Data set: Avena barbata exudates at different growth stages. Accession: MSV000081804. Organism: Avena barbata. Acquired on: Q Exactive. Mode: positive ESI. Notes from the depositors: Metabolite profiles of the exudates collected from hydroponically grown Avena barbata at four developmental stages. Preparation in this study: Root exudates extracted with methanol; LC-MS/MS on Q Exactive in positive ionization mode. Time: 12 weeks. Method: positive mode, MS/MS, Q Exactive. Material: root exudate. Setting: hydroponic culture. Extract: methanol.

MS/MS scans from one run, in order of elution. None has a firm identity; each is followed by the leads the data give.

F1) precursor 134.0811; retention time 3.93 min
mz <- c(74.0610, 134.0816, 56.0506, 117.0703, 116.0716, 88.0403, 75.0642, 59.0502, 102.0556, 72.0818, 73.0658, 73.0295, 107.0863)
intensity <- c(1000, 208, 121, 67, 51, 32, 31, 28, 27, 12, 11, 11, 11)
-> Low-mass fragments fit 116.0716 C5H10NO2+.

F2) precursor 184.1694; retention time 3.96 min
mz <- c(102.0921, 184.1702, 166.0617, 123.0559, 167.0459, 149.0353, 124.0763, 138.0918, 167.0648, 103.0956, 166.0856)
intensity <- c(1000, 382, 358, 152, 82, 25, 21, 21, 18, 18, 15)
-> Low-mass fragments fit 102.0921 C5H12NO+.

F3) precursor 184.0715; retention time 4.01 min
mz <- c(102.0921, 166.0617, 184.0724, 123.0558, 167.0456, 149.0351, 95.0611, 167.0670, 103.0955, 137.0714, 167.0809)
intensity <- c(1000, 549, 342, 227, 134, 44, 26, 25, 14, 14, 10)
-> Low-mass fragments fit 123.0558 C6H7N2O+.

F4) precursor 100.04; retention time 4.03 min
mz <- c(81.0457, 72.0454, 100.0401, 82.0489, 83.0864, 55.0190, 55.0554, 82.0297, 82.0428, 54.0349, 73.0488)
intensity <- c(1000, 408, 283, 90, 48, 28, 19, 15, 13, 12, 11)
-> No confident match or formula.

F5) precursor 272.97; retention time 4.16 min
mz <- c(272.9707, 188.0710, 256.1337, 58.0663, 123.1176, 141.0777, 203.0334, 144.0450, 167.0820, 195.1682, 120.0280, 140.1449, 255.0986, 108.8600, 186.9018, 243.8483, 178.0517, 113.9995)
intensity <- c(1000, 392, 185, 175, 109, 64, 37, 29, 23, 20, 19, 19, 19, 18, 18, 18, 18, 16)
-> Unknown.

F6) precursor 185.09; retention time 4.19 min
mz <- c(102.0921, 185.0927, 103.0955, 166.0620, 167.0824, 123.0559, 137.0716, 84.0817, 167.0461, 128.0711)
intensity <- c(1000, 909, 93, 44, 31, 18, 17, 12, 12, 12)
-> Low-mass fragments fit 102.0921 C5H12NO+.

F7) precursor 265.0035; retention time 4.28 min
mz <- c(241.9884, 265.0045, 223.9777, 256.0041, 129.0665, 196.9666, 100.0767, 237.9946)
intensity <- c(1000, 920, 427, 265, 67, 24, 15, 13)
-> Reads as iron adduct ion (FeC10H11NO4+). Confidence 0.57.

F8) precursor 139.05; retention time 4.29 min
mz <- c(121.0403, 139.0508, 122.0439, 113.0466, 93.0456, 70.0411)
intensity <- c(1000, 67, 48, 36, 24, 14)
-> Unknown.

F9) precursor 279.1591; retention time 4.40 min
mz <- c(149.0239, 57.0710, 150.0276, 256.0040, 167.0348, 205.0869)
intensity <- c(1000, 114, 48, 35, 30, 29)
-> Not annotated.

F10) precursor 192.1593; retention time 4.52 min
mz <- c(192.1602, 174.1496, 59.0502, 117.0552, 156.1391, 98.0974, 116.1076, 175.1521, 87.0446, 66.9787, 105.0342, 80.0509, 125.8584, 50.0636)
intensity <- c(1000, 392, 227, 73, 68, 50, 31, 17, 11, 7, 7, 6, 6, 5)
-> Low-mass fragments fit 174.1496 C9H20NO2+, 116.1076 C6H14NO+.

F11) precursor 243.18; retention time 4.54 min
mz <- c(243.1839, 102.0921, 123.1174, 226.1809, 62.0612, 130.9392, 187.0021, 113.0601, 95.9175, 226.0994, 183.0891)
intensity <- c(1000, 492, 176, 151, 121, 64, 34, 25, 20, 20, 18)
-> Low-mass fragments fit 123.1174 C9H15+, 102.0921 C5H12NO+.

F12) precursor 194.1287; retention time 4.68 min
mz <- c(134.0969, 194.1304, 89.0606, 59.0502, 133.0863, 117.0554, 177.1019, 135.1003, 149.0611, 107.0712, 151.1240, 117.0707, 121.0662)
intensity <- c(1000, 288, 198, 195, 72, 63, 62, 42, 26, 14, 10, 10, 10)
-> Low-mass fragments fit 134.0969 C9H12N+.

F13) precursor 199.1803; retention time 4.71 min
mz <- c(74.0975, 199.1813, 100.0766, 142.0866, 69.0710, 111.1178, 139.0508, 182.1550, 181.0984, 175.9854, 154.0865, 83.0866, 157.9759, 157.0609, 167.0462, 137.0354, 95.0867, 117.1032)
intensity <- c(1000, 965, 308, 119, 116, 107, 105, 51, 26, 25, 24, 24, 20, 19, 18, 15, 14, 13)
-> Low-mass fragments fit 111.1178 C8H15+, 100.0766 C5H10NO+.

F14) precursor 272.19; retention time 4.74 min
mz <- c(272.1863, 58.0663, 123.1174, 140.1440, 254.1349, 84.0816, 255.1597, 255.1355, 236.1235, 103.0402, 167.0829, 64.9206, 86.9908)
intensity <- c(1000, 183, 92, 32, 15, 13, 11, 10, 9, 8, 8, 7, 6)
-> Low-mass fragments fit 140.1440 C9H18N+, 123.1174 C9H15+, 84.0816 C5H10N+.

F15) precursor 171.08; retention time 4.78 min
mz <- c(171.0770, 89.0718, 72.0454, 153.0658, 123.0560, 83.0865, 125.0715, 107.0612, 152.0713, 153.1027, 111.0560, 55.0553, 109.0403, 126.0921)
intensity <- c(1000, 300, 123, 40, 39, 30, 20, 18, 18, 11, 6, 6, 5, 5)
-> Unassigned.

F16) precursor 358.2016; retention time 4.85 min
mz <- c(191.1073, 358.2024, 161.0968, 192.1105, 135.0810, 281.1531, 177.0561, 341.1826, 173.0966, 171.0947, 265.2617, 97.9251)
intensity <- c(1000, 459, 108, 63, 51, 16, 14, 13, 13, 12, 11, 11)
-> Low-mass fragments fit 135.0810 C9H11O+. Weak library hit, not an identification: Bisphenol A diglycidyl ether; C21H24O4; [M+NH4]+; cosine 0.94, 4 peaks.

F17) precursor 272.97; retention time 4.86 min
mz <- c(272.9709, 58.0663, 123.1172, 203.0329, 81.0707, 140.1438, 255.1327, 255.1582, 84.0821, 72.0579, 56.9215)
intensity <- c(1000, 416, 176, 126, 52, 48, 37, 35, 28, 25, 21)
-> No annotation.

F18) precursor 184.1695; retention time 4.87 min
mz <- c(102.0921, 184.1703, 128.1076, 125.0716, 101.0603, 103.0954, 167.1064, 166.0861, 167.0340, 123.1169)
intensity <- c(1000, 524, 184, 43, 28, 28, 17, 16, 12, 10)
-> Low-mass fragments fit 128.1076 C7H14NO+, 102.0921 C5H12NO+.

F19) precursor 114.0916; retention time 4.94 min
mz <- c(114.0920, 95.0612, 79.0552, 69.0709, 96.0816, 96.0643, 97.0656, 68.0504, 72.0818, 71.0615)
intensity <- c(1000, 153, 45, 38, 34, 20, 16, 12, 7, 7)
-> Low-mass fragments fit 97.0656 C6H9O+, 96.0816 C6H10N+, 68.0504 C4H6N+.

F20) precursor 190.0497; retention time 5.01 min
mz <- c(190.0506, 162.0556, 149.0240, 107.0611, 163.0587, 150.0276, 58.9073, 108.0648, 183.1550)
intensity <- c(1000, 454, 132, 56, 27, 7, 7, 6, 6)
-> Unassigned.

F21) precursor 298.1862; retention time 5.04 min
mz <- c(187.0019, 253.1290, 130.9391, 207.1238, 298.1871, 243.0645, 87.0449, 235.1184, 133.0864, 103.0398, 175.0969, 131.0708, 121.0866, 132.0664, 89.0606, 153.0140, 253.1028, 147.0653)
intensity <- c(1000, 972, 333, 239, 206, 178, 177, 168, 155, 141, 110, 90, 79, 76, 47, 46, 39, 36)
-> Low-mass fragments fit 133.0864 C6H13O3+, 121.0866 C5H13O3+, 87.0449 C4H7O2+.

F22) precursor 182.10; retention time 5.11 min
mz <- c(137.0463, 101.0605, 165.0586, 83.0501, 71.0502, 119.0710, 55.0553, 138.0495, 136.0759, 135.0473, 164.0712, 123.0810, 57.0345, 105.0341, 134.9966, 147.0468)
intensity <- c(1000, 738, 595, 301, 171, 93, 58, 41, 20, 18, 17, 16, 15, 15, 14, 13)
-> Not annotated.

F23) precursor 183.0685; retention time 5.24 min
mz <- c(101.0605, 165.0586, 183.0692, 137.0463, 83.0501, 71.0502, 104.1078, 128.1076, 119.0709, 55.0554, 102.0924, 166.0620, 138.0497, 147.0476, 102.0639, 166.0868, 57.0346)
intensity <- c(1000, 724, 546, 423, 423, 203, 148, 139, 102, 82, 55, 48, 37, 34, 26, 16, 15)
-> Low-mass fragments fit 119.0709 C5H11O3+.

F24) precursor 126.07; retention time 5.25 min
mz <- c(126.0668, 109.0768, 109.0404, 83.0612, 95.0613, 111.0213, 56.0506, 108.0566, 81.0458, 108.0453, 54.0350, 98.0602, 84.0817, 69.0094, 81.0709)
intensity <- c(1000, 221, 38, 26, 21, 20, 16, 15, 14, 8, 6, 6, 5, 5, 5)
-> Unassigned.

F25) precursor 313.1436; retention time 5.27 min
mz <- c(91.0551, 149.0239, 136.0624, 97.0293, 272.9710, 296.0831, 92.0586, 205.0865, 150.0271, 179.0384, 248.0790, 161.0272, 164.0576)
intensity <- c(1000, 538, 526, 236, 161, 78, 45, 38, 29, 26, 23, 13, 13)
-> Low-mass fragments fit 136.0624 C5H6N5+, 97.0293 C5H5O2+, 91.0551 C7H7+.
